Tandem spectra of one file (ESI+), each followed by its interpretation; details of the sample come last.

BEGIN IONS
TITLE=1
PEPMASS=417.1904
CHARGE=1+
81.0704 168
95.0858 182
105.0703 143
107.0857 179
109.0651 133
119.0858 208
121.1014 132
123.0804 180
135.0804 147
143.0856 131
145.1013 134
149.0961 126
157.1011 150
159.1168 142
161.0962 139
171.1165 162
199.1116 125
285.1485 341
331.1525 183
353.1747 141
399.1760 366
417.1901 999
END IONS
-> Composition C23H29O7+; not identified further. Confidence 0.99. Retention time: 8.0 min.
Peaks: 417.1901: C23H29O7+ (precursor); 353.1747: C22H25O4+ (loss of CH2O2 + H2O); 285.1485: C18H21O3+; 199.1116: C14H15O+; 171.1165: C13H15+; 161.0962: C11H13O+; 159.1168: C12H15+; 157.1011: C12H13+; 149.0961: C10H13O+; 145.1013: C11H13+; 143.0856: C11H11+; 135.0804: C9H11O+; 123.0804: C8H11O+; 121.1014: C9H13+; 119.0858: C9H11+; 109.0651: C7H9O+; 107.0857: C8H11+; 105.0703: C8H9+; 95.0858: C7H11+; 81.0704: C6H9+

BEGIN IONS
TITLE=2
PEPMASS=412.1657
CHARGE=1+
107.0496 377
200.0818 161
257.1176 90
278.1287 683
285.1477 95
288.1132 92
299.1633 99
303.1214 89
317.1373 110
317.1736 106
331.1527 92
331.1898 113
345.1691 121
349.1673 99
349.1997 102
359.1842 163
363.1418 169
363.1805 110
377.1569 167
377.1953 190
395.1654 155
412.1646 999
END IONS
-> Ion formula probably C25H22N3O3+. A better scan would help confirm this. Retention time: 7.9 min.

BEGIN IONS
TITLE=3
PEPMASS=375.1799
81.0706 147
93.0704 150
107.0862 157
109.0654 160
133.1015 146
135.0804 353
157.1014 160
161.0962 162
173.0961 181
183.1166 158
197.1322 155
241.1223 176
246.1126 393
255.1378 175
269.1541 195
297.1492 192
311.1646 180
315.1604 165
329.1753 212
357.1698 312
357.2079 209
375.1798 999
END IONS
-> Composition C21H27O6+; not identified further. Likely class: Prenol lipids. Confidence 1.00. Retention time: 7.9 min.
Peaks: 375.1798: C21H27O6+ (precursor); 357.1698: C21H25O5+ (loss of H2O); 329.1753: C20H25O4+ (loss of CH2O2); 315.1604: C19H23O4+ (loss of C2H4O2); 311.1646: C20H23O3+ (loss of CH2O2 + H2O); 297.1492: C19H21O3+ (loss of C2H6O3); 269.1541: C18H21O2+; 255.1378: C17H19O2+; 241.1223: C16H17O2+; 197.1322: C15H17+; 183.1166: C14H15+; 173.0961: C12H13O+; 161.0962: C11H13O+; 157.1014: C12H13+; 135.0804: C9H11O+; 133.1015: C10H13+; 109.0654: C7H9O+; 107.0862: C8H11+; 93.0704: C7H9+; 81.0706: C6H9+

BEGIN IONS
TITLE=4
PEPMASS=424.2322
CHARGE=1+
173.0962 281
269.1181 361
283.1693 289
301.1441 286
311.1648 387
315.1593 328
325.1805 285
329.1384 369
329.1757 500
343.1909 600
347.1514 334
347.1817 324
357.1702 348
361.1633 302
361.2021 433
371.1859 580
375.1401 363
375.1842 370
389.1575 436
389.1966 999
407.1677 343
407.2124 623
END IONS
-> Ion C22H34NO7+, likely [M+NH4]+ of C22H30O7; structure open. Confidence 0.87. Retention time: 7.9 min.
Peaks: 389.1966: C22H29O6+ (loss of H2O + NH3); 371.1859: C22H27O5+ (loss of 2 H2O + NH3); 361.2021: C21H29O5+ (loss of CH5NO2); 357.1702: C21H25O5+ (loss of CH9NO2); 343.1909: C21H27O4+ (loss of CH7NO3); 329.1757: C20H25O4+ (loss of C2H9NO3); 329.1384: C19H21O5+ (loss of C3H13NO2); 325.1805: C21H25O3+ (loss of CH9NO4); 315.1593: C19H23O4+; 311.1648: C20H23O3+; 283.1693: C19H23O2+; 173.0962: C12H13O+

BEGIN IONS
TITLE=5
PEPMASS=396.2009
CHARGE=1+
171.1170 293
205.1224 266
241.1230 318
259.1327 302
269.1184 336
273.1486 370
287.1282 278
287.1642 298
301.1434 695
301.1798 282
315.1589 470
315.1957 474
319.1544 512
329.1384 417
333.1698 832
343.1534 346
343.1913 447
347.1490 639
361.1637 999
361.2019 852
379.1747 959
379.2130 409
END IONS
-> Ion C20H30NO7+, likely [M+NH4]+ of C20H26O7; structure open. Confidence 0.99. Retention time: 7.9 min.
Peaks: 347.1490: C19H23O6+ (loss of CH7NO); 333.1698: C19H25O5+ (loss of CH5NO2); 329.1384: C19H21O5+ (loss of CH9NO2); 319.1544: C18H23O5+ (loss of C2H7NO2); 315.1589: C19H23O4+ (loss of CH7NO3); 301.1798: C19H25O3+ (loss of CH5NO4); 301.1434: C18H21O4+ (loss of C2H9NO3); 287.1642: C18H23O3+; 287.1282: C17H19O4+; 273.1486: C17H21O3+; 269.1184: C17H17O3+; 259.1327: C16H19O3+; 205.1224: C13H17O2+; 171.1170: C13H15+

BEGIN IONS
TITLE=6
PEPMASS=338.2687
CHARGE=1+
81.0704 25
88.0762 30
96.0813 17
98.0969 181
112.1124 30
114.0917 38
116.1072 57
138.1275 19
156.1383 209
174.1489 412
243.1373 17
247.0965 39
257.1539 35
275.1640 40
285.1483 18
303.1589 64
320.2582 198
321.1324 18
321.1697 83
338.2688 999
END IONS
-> Ion C20H36NO3+, likely [M+H]+ of C20H35NO3; structure open. Confidence 0.85. Retention time: 7.9 min.
Peaks: 338.2688: C20H36NO3+ (precursor); 174.1489: C9H20NO2+; 156.1383: C9H18NO+; 138.1275: C9H16N+; 116.1072: C6H14NO+; 114.0917: C6H12NO+; 112.1124: C7H14N+; 98.0969: C6H12N+; 96.0813: C6H10N+; 88.0762: C4H10NO+; 81.0704: C6H9+

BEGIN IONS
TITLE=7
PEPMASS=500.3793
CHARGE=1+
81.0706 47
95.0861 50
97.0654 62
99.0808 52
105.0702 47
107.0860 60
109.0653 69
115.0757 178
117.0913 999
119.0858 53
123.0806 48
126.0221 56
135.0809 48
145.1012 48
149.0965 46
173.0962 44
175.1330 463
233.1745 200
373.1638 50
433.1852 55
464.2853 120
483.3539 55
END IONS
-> Likely PPG (8), CC(O)COC(C)COC(C)COC(C)COC(C)COC(C)COC(C)COC(C)CO (C24H50O9, [M+NH4]+). Likely class: Organooxygen compounds. Confidence 0.72. Retention time: 7.8 min.
Structure candidates for C24H50O9 [M+NH4]+, most likely first: PPG (8), CC(O)COC(C)COC(C)COC(C)COC(C)COC(C)COC(C)COC(C)CO 72%; OCCCOCCCOCCCOCCCOCCCOCCCOCCCOCCCO 5%; CC(O)COC(C)COC(C)COC(C)COCC(C)OCC(C)OCC(C)OCC(C)O 4%; something else 19%
Peaks: 483.3539: C24H51O9+ (loss of NH3); 233.1745: C12H25O4+; 175.1330: C9H19O3+; 173.0962: C12H13O+; 149.0965: C10H13O+; 145.1012: C11H13+; 135.0809: C9H11O+; 123.0806: C8H11O+; 119.0858: C9H11+; 117.0913: C6H13O2+; 115.0757: C6H11O2+; 109.0653: C7H9O+; 107.0860: C8H11+; 105.0702: C8H9+; 99.0808: C6H11O+; 97.0654: C6H9O+; 95.0861: C7H11+; 81.0706: C6H9+

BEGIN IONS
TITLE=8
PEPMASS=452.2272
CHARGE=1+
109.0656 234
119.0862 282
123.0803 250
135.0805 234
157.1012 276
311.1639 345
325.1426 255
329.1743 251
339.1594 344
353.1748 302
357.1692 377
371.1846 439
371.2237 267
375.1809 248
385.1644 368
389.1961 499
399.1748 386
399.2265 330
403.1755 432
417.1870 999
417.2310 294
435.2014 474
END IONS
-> Composition C23H34NO8+; not identified further. Confidence 1.00. Retention time: 7.8 min.
Peaks: 435.2014: C23H31O8+ (loss of NH3); 403.1755: C22H27O7+ (loss of CH7NO); 399.2265: C20H33NO7+•; 389.1961: C22H29O6+ (loss of CH5NO2); 385.1644: C22H25O6+ (loss of CH9NO2); 375.1809: C21H27O6+ (loss of C2H7NO2); 353.1748: C22H25O4+ (loss of CH9NO4); 339.1594: C21H23O4+; 157.1012: C12H13+; 135.0805: C9H11O+; 123.0803: C8H11O+; 119.0862: C9H11+; 109.0656: C7H9O+

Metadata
Source given for the study: environmental samples
Acquired on: Q Exactive
Study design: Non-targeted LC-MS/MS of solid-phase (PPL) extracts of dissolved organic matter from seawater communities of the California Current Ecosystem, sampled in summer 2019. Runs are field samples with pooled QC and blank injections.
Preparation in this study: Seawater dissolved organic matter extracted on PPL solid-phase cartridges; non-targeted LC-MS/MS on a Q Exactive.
Extract: PPL solid-phase extraction
Setting: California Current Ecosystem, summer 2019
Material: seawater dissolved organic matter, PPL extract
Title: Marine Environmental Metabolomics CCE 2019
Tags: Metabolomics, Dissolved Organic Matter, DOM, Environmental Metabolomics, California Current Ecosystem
